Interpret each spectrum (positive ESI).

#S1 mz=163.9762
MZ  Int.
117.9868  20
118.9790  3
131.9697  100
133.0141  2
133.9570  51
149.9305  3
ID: Reads as inorganic or metal-containing ion. This scan alone may not settle the call. RT 14 s.

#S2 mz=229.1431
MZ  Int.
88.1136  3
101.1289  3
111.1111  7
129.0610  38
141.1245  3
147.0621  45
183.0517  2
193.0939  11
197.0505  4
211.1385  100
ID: Tentative composition C12H21O4+. This scan alone may not settle the call. Much of the strong signal is not assigned to this ion. RT 14 s.

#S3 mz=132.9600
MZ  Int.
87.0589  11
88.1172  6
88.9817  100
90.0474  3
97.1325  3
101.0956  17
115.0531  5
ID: Reads as inorganic or metal-containing ion. This scan alone may not settle the call. RT 15 s.

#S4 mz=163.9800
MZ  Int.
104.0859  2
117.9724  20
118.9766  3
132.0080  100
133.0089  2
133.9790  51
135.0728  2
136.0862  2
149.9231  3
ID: Reads as inorganic or metal-containing ion. This scan alone may not settle the call. RT 15 s.

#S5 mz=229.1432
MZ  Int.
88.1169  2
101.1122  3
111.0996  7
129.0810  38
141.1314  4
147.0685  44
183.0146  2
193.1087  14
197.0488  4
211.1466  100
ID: Composition C12H21O4+; not identified further. This scan alone may not settle the call. Much of the strong signal is not assigned to this ion. RT 15 s.

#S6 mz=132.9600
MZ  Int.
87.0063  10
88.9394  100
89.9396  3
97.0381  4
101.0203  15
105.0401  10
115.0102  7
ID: Reads as inorganic or metal-containing ion. This scan alone may not settle the call. RT 16 s.

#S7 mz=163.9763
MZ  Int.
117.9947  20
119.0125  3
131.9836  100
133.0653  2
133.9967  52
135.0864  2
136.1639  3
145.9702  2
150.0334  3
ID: Reads as inorganic or metal-containing ion. This scan alone may not settle the call. RT 16 s.

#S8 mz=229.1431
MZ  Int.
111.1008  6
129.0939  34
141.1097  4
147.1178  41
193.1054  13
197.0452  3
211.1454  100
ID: Tentative composition C12H21O4+. This scan alone may not settle the call. Much of the strong signal is not assigned to this ion. RT 16 s.

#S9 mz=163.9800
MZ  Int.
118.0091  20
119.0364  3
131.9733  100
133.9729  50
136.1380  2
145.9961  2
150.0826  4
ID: Reads as inorganic or metal-containing ion. This scan alone may not settle the call. RT 17 s.

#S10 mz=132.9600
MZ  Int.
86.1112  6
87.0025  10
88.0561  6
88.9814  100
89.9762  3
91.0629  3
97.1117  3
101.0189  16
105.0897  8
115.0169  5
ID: Reads as inorganic or metal-containing ion. This scan alone may not settle the call. RT 17 s.

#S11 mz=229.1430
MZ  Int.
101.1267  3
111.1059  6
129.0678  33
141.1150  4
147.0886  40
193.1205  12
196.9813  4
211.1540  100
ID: Tentative composition C12H21O4+. This scan alone may not settle the call. Much of the strong signal is not assigned to this ion. RT 17 s.

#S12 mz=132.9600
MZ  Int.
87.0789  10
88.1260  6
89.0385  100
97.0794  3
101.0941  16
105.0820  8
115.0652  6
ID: Reads as inorganic or metal-containing ion. This scan alone may not settle the call. RT 18 s.

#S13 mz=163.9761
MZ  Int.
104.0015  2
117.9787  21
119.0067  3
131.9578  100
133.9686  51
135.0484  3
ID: Reads as inorganic or metal-containing ion. This scan alone may not settle the call. RT 18 s.

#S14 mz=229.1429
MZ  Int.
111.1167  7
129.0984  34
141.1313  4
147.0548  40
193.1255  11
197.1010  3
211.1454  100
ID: Composition C12H21O4+; not identified further. This scan alone may not settle the call. Much of the strong signal is not assigned to this ion. RT 18 s.

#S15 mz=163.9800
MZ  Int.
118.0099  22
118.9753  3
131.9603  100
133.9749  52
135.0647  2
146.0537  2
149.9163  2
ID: Reads as inorganic or metal-containing ion. This scan alone may not settle the call. RT 19 s.

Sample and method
Species: Homo sapiens
MS platform: LTQ Orbitrap Velos (Thermo Scientific)
Sample metadata: material: maternal plasma
Project: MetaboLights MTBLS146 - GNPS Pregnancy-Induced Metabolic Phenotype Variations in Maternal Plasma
